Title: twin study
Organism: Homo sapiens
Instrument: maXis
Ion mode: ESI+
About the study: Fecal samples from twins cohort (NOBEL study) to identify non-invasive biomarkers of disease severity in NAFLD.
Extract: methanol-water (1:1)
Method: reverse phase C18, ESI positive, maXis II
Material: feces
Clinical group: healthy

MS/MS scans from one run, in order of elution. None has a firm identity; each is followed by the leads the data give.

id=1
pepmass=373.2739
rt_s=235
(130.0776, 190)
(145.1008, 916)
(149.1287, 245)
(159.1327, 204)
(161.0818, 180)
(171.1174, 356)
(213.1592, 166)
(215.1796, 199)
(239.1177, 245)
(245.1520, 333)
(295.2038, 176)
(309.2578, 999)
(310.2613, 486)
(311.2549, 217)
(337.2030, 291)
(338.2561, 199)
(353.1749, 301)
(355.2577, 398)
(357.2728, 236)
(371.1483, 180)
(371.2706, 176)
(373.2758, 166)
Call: The ion is C24H37O3+. Some main peaks are unassigned, so the spectrum may be mixed.

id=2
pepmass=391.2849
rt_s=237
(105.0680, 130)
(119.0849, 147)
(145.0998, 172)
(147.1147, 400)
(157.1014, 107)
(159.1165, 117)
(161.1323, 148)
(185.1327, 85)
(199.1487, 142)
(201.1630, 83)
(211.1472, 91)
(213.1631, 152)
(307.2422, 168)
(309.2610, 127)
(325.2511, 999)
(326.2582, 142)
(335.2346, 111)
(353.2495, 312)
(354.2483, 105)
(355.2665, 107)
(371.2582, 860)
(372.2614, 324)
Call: [M+H]+ of C24H38O4; probably 12-Ketolithocholic acid, CC(CCC(=O)O)C1CCC2C3CCC4CC(O)CCC4(C)C3CC(=O)C12C or a near isomer.

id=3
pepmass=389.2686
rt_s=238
(115.0854, 28)
(145.1002, 59) [C11H13+]
(147.1151, 117)
(185.1315, 24)
(197.1284, 24)
(199.1476, 55) [C15H19+]
(213.1632, 46) [C16H21+]
(229.1583, 24)
(231.1732, 37)
(243.1372, 25)
(307.2411, 60) [C23H31+ (CH6O4 lost)]
(325.2528, 659) [C23H33O+ (CH2O2 + H2O lost)]
(326.2539, 140)
(327.2621, 28)
(335.2352, 71) [C24H31O+ (3 H2O lost)]
(353.2468, 253) [C24H33O2+ (2 H2O lost)]
(354.2516, 56)
(355.2565, 38)
(371.2576, 999) [C24H35O3+ (H2O lost)]
(372.2619, 227)
(373.2653, 44)
(387.3244, 26)
Call: Tentatively 3,12-Diketocholanic acid, CC(CCC(=O)O)C1CCC2C3CCC4CC(=O)CCC4(C)C3CC(=O)C12C or a related isomer (C24H36O4, [M+H]+). Class: Steroids and steroid derivatives. Estimated probability 0.51.
Candidates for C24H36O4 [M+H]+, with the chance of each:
  3,12-Diketocholanic acid, CC(CCC(=O)O)C1CCC2C3CCC4CC(=O)CCC4(C)C3CC(=O)C12C: 32%
  7,12-Dioxo-5beta-cholan-24-oic acid, CC(CCC(=O)O)C1CCC2C3C(=O)CC4CCCCC4(C)C3CC(=O)C12C: 5%
  something else: 63%

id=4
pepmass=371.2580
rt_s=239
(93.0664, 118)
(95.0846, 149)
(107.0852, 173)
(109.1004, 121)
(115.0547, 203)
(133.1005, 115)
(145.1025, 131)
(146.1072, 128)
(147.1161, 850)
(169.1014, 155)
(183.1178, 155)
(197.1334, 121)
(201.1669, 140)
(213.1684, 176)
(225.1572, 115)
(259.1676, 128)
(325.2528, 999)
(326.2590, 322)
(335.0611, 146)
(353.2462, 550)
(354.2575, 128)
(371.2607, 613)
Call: Neutral losses: H2O to 353.2462, CH2O2 to 325.2528. Fragments with one fitting formula: 147.1161 C11H15+, 133.1005 C10H13+, 109.1004 C8H13+, 107.0852 C8H11+, 95.0846 C7H11+. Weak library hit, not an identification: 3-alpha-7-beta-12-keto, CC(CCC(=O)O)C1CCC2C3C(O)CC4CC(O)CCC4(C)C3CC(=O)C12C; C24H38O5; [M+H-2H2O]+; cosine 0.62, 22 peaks.

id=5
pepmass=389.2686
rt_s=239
(107.0844, 37)
(145.1006, 62) [C11H13+]
(147.1162, 75) [C11H15+]
(148.1207, 26)
(157.1005, 37)
(159.1145, 26)
(161.1324, 33)
(197.1286, 33)
(199.1508, 42)
(211.1478, 31)
(213.1647, 34)
(307.2453, 51)
(317.2263, 24)
(325.2529, 608) [C23H33O+ (CH2O2 + H2O lost)]
(326.2563, 180)
(335.2387, 70)
(353.2466, 319) [C24H33O2+ (2 H2O lost)]
(354.2545, 88)
(371.2574, 999) [C24H35O3+ (H2O lost)]
(372.2619, 216)
(373.2625, 44)
(387.2150, 54)
Call: Tentatively 3,12-Diketocholanic acid, CC(CCC(=O)O)C1CCC2C3CCC4CC(=O)CCC4(C)C3CC(=O)C12C or a related isomer (C24H36O4, [M+H]+). Class: Steroids and steroid derivatives. Estimated probability 0.51.
Candidates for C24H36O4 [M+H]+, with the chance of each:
  3,12-Diketocholanic acid, CC(CCC(=O)O)C1CCC2C3CCC4CC(=O)CCC4(C)C3CC(=O)C12C: 32%
  7,12-Dioxo-5beta-cholan-24-oic acid, CC(CCC(=O)O)C1CCC2C3C(=O)CC4CCCCC4(C)C3CC(=O)C12C: 5%
  something else: 63%

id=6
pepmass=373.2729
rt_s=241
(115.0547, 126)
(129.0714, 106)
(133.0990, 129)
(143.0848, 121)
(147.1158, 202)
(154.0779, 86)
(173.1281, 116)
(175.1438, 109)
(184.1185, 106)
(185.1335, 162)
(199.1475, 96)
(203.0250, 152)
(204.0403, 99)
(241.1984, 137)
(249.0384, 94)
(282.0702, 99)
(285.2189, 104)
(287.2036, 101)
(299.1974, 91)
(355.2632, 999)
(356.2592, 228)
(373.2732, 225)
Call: The ion is C24H37O3+.

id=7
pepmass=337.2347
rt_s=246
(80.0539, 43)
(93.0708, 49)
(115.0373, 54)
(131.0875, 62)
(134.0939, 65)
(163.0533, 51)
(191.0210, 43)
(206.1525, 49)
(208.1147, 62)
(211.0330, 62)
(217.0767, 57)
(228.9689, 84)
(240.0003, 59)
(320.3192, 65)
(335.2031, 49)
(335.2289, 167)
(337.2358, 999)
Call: Tentative composition C20H33O4+. This scan alone may not settle the call.

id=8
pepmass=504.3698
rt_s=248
(86.0954, 110) [C5H12N+]
(119.0845, 63) [C9H11+]
(128.0584, 53)
(132.1023, 111)
(143.0847, 79) [C11H11+]
(149.1335, 66)
(183.1146, 61)
(213.1658, 55)
(227.1458, 53)
(227.1770, 62) [C17H23+]
(309.2572, 456) [C23H33+]
(310.2578, 118)
(337.2531, 189)
(355.2611, 471) [C24H35O2+]
(356.2697, 96) [C24H36O2+•]
(373.2735, 151) [C24H37O3+]
(458.3595, 84) [C29H48NO3+ (CH2O2 lost)]
(468.3341, 55)
(470.3610, 134)
(486.3580, 274) [C30H48NO4+ (H2O lost)]
(487.3610, 97)
(504.3681, 999) [precursor]
Call: Tentative composition C30H50NO5+. Class: Steroids and steroid derivatives. Estimated probability 0.88.
Candidates, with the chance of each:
  7-oxoisoleucinolithocholic acid, CCC(C)C(NC(=O)CCC(C)C1CCC2C3C(=O)CC4CC(O)CCC4(C)C3CCC12C)C(=O)O as [M+H]+: 7%
  CCC(C)C(NC(=O)CCC(C)C1CCC2C3CCC4CC(O)CCC4(C)C3CC(=O)C12C)C(=O)O as [M+H]+ (in silico): 5%
  Leucocholic acid, CC(C)CC(NC(=O)CCC(C)C1CCC2C3C(O)CC4CC(O)CCC4(C)C3CC(O)C12C)C(=O)O as [M+H-H2O]+: 5%
  something else: 83%
